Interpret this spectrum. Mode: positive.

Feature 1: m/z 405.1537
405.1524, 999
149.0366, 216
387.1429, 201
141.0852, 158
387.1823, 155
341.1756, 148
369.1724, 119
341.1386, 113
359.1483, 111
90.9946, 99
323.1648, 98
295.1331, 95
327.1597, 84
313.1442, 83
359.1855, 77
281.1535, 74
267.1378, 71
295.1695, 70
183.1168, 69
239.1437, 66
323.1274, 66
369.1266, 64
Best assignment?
Probably not a sample metabolite as such: calcium adduct ion, CaC15H29N2O8+. Estimated probability 0.60. tR 6.0 min.

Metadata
Source given for the study: environmental samples
MS platform: Q Exactive
Study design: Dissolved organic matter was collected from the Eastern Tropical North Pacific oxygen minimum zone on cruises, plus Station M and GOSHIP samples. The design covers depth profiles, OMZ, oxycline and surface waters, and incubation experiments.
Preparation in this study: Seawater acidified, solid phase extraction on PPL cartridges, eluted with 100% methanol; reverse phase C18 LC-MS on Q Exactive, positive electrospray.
Extract: solid phase extraction (PPL), methanol
Method: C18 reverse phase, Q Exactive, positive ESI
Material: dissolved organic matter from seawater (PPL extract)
Dataset: Lab ETNP 2017 and 2018
Accession: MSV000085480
